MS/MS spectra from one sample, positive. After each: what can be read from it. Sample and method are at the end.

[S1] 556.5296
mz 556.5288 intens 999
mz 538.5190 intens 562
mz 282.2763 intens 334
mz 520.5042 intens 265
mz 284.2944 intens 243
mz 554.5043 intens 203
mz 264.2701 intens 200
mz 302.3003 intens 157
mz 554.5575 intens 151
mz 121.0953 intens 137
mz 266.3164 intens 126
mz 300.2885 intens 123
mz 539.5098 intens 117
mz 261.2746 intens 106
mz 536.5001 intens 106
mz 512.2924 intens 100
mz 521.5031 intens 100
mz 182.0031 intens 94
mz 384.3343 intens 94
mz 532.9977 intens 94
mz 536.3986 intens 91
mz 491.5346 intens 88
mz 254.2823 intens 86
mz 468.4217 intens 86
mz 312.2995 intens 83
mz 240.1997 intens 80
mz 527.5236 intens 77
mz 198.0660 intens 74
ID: A weak lead: Cer 34:0;O3, C34H69NO4, [M+H]+. RT = 13.2 min

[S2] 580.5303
mz 580.5307 intens 999 = C36H70NO4+ (precursor)
mz 562.5545 intens 120
mz 284.2934 intens 102 = C18H38NO+
mz 340.2826 intens 100 = C20H38NO3+
mz 278.2815 intens 93 = C19H36N+
mz 280.2625 intens 86 = C18H34NO+
mz 563.5623 intens 72
mz 262.2520 intens 50 = C18H32N+
mz 264.2657 intens 45 = C18H34N+
mz 504.5123 intens 33 = C34H66NO+
mz 281.2650 intens 29
mz 282.2739 intens 29 = C18H36NO+
mz 544.4724 intens 28
mz 121.0972 intens 27
mz 322.2743 intens 26 = C20H36NO2+
mz 520.5170 intens 25
mz 300.2888 intens 24 = C18H38NO2+
mz 577.5399 intens 24
mz 137.0981 intens 23
mz 326.2962 intens 23
mz 521.1869 intens 22
mz 522.4902 intens 22
mz 253.2746 intens 21
mz 578.5117 intens 21
mz 236.2439 intens 20
mz 544.5443 intens 20
mz 560.5054 intens 20
mz 311.3117 intens 17
ID: Tentative composition C36H70NO4+. This scan alone may not settle the call. RT = 13.2 min

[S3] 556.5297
mz 556.5283 intens 999 = C34H70NO4+ (precursor)
mz 538.5201 intens 439 = C34H68NO3+
mz 300.2886 intens 260 = C18H38NO2+
mz 264.2664 intens 256 = C18H34N+
mz 282.2743 intens 178 = C18H36NO+
mz 318.2985 intens 111 = C18H40NO3+
mz 539.5261 intens 90
mz 536.4972 intens 80
mz 265.2752 intens 64
mz 256.2600 intens 61 = C16H34NO+
mz 520.5208 intens 54
mz 283.2794 intens 51
mz 537.5053 intens 41
mz 301.2893 intens 33
mz 319.2969 intens 30
mz 260.1972 intens 27
mz 270.2732 intens 27
mz 521.5115 intens 27
mz 518.4954 intens 27
mz 239.2514 intens 26
mz 519.4995 intens 26
mz 554.5587 intens 26
mz 252.2699 intens 25
mz 280.2646 intens 25
mz 135.1291 intens 23
mz 308.3160 intens 23
mz 163.1494 intens 23
mz 553.5565 intens 22
ID: Probably Cer 34:0;O3, C34H69NO4, as [M+H]+. RT = 13.3 min

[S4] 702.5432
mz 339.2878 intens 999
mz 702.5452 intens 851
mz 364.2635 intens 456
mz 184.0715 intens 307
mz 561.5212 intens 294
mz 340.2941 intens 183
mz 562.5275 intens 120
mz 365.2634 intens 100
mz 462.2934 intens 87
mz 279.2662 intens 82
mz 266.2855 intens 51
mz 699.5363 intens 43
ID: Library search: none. Tentative formulas, best first: C46H72NO4+ (85% of fragment height). Precursor loses C2H8NO4P to 561.5212. RT = 13.2 min

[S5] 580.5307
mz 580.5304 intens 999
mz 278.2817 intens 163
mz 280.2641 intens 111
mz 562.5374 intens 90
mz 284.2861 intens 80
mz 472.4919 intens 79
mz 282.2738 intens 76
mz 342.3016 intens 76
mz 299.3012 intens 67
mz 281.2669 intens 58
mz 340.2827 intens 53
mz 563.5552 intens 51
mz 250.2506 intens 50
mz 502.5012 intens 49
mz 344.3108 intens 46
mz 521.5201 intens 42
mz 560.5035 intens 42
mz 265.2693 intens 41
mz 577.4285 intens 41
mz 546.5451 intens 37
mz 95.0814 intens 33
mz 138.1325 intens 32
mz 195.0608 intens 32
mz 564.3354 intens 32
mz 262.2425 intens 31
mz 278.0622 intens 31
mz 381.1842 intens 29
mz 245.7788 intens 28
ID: Tentative composition C36H70NO4+. This scan alone may not settle the call. RT = 13.1 min

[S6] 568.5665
mz 568.5641 intens 999 = C36H74NO3+ (precursor)
mz 282.2780 intens 195 = C18H36NO+
mz 300.2872 intens 139 = C18H38NO2+
mz 310.3068 intens 138 = C20H40NO+
mz 565.5643 intens 126
mz 566.5085 intens 103
mz 328.3193 intens 68 = C20H42NO2+
mz 566.5648 intens 62
mz 548.5049 intens 43
mz 283.2686 intens 41
mz 301.2915 intens 41
mz 549.5021 intens 35
mz 253.2135 intens 33 = C16H29O2+
mz 312.3222 intens 25 = C20H42NO+
mz 313.3261 intens 24
mz 252.2634 intens 21
mz 311.3088 intens 21
mz 550.5584 intens 19
mz 284.2874 intens 18
mz 566.6345 intens 18
mz 329.3242 intens 18
mz 265.2513 intens 17 = C18H33O+
mz 281.2932 intens 15
mz 565.4516 intens 15
mz 327.3335 intens 14
mz 550.5154 intens 14
mz 299.3024 intens 12
mz 282.2320 intens 11
ID: Tentative composition C36H74NO3+. RT = 13.4 min

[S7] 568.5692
mz 568.5679 intens 999 = C36H74NO3+ (precursor)
mz 565.5656 intens 302
mz 282.2771 intens 281 = C18H36NO+
mz 310.3101 intens 217 = C20H40NO+
mz 566.5682 intens 212
mz 300.2886 intens 190 = C18H38NO2+
mz 283.2836 intens 86
mz 281.2925 intens 57
mz 328.3217 intens 53
mz 284.2918 intens 43 = C18H38NO+
mz 552.5370 intens 39
mz 299.3054 intens 37
mz 309.3239 intens 36
mz 301.2912 intens 33
mz 311.3108 intens 31
mz 312.3231 intens 27 = C20H42NO+
mz 553.5416 intens 26
mz 270.2803 intens 25
mz 327.3356 intens 25
mz 550.5399 intens 24
mz 549.5148 intens 21
mz 566.5090 intens 20
mz 81.0694 intens 18 = C6H9+
mz 566.4363 intens 17
mz 264.2661 intens 15 = C18H34N+
mz 253.2107 intens 14
mz 252.2726 intens 13
mz 285.2985 intens 12
ID: Tentative composition C36H74NO3+. This scan alone may not settle the call. RT = 13.5 min

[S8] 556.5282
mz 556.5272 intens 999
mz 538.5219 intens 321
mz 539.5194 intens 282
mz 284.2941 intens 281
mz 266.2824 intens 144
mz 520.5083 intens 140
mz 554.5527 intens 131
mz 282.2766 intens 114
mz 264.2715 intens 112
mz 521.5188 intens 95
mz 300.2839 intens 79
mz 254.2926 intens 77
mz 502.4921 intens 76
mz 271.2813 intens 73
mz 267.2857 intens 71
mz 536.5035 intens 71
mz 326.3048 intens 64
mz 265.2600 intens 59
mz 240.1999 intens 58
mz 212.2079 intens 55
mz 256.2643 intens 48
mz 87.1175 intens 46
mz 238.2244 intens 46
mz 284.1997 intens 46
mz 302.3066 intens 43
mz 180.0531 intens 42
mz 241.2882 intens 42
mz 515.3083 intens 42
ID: Ion C34H70NO4+, likely [M+H]+ of C34H69NO4; structure open. RT = 13.2 min

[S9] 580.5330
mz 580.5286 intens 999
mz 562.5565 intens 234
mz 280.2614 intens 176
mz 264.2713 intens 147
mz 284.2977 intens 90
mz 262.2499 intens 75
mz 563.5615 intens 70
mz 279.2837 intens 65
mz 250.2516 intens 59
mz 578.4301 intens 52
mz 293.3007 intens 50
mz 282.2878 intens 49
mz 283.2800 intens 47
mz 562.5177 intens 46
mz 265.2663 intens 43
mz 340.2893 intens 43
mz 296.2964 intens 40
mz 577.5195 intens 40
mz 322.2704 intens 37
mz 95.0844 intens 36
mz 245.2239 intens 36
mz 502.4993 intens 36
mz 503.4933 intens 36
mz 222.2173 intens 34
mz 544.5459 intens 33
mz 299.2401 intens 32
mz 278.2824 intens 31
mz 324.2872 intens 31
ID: Tentative composition C36H70NO4+. This scan alone may not settle the call. RT = 13.2 min

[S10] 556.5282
mz 556.5287 intens 999 = C34H70NO4+ (precursor)
mz 538.5161 intens 290 = C34H68NO3+
mz 282.2776 intens 220 = C18H36NO+
mz 264.2678 intens 169 = C18H34N+
mz 300.2871 intens 166 = C18H38NO2+
mz 318.2983 intens 155 = C18H40NO3+
mz 539.5309 intens 144
mz 256.2589 intens 69 = C16H34NO+
mz 520.5059 intens 65 = C34H66NO2+
mz 265.2686 intens 53
mz 521.5034 intens 42
mz 301.2890 intens 41
mz 554.5123 intens 35
mz 518.4972 intens 31
mz 239.2375 intens 26
mz 554.4256 intens 23
mz 554.4634 intens 21
mz 105.8803 intens 20
mz 536.5089 intens 20
mz 268.2582 intens 19
mz 313.3081 intens 19 = C20H41O2+
mz 520.5479 intens 19
mz 553.3709 intens 19
mz 135.1146 intens 17 = C10H15+
mz 149.1339 intens 17
mz 509.4920 intens 17 = C33H65O3+
mz 519.3925 intens 17
mz 538.3192 intens 17
ID: Probably Cer 34:0;O3, C34H69NO4, as [M+H]+. RT = 13.3 min

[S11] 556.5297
mz 556.5306 intens 999 = C34H70NO4+ (precursor)
mz 538.5160 intens 394 = C34H68NO3+
mz 284.2925 intens 176 = C18H38NO+
mz 266.2796 intens 162 = C18H36N+
mz 539.5150 intens 138
mz 554.5107 intens 107
mz 300.2864 intens 99 = C18H38NO2+
mz 554.5482 intens 95
mz 520.5087 intens 86 = C34H66NO2+
mz 254.2806 intens 71 = C17H36N+
mz 97.0981 intens 67
mz 81.0695 intens 60 = C6H9+
mz 318.2989 intens 54 = C18H40NO3+
mz 298.2811 intens 51
mz 256.2601 intens 49 = C16H34NO+
mz 127.1527 intens 48
mz 254.2474 intens 48 = C16H32NO+
mz 554.4214 intens 48
mz 521.5212 intens 46
mz 309.3025 intens 43
mz 537.5023 intens 43
mz 125.0881 intens 42
mz 297.2399 intens 42 = C18H33O3+
mz 264.2759 intens 41
mz 170.1461 intens 37
mz 282.2758 intens 37 = C18H36NO+
mz 301.3016 intens 37
mz 310.2603 intens 36
ID: Ion C34H70NO4+, likely [M+H]+ of C34H69NO4; structure open. Likely class: Sphingolipids. RT = 13.2 min

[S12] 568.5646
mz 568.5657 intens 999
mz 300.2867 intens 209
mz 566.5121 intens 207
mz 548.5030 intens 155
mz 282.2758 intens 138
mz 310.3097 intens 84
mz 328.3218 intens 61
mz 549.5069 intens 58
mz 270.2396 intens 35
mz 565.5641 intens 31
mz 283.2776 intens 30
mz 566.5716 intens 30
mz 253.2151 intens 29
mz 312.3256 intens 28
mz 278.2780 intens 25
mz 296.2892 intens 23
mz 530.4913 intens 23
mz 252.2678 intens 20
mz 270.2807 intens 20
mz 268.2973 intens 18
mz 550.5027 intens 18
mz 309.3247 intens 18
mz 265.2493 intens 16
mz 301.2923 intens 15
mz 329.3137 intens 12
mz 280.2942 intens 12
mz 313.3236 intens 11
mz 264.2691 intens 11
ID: Tentative composition C36H74NO3+. RT = 13.4 min

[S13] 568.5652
mz 568.5668 intens 999 = C36H74NO3+ (precursor)
mz 300.2878 intens 172 = C18H38NO2+
mz 282.2783 intens 159 = C18H36NO+
mz 565.5660 intens 129
mz 310.3067 intens 129 = C20H40NO+
mz 566.5688 intens 94
mz 283.2760 intens 69
mz 328.3198 intens 55 = C20H42NO2+
mz 566.5210 intens 52
mz 265.2552 intens 34
mz 311.3124 intens 32
mz 301.2919 intens 24
mz 264.2661 intens 21 = C18H34N+
mz 327.3287 intens 21
mz 299.3010 intens 19
mz 310.2658 intens 19
mz 548.5035 intens 19
mz 270.2793 intens 17 = C17H36NO+
mz 309.3237 intens 17
mz 312.3249 intens 16 = C20H42NO+
mz 284.2943 intens 14 = C18H38NO+
mz 299.2624 intens 14
mz 292.2995 intens 13 = C20H38N+
mz 95.0927 intens 13
mz 565.4839 intens 13
mz 297.3005 intens 11
mz 253.2623 intens 11
mz 284.2479 intens 11
ID: Tentative composition C36H74NO3+. This scan alone may not settle the call. RT = 13.4 min

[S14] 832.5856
mz 832.5828 intens 999 = C46H84NNaO8P+ (precursor)
mz 773.5052 intens 339 = C43H75NaO8P+
mz 184.0700 intens 308
mz 649.5178 intens 289
mz 146.9812 intens 170 = C2H5NaO4P+
mz 650.5207 intens 132
mz 774.5164 intens 106
mz 341.3017 intens 91 = C21H41O3+
mz 627.5375 intens 85
mz 651.5257 intens 55
mz 469.2782 intens 52
mz 650.4786 intens 52
mz 528.3489 intens 49
mz 86.0955 intens 48 = C5H12N+
mz 185.0710 intens 47
mz 816.6077 intens 47
mz 117.0767 intens 46
mz 287.1819 intens 44
mz 238.0804 intens 42
mz 467.3241 intens 42
mz 828.6088 intens 42
mz 773.5657 intens 41
mz 344.8989 intens 40
mz 87.0928 intens 39
mz 723.5551 intens 39
mz 830.6542 intens 39
mz 815.5368 intens 38
mz 829.5242 intens 37
ID: Tentative composition C46H84NNaO8P+. Likely class: Glycerophospholipids. RT = 13.3 min

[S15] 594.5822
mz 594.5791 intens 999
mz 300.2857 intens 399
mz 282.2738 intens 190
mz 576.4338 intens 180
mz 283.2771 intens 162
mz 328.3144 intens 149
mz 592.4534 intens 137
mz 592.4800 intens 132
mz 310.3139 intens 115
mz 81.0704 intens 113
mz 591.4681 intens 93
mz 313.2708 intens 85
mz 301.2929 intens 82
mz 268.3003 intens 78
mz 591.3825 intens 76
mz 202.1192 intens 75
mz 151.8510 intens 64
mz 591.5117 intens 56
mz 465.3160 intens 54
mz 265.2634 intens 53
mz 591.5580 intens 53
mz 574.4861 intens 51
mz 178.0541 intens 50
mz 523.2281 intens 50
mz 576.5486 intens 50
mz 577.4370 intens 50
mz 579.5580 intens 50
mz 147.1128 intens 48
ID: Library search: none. No formula scored well. Fragments with one fitting formula: 81.0704 C6H9+. RT = 13.4 min

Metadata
Organism: Mus musculus
Acquired on: maXis
Preparation in this study: Feces extracted with ethanol-water (9:1), sulfadimethoxine internal standard; reverse-phase C18 LC-MS, ESI positive, maXis Impact HD.
This injection: method: reverse phase C18, ESI positive, maXis Impact HD; material: feces; strain: C57Bl/6; health: NASH,lean, adenomas; time: 11 months; antibiotics: none; extract: ethanol-water (9:1); genotype: wild type; treatment: normal chow diet
Title: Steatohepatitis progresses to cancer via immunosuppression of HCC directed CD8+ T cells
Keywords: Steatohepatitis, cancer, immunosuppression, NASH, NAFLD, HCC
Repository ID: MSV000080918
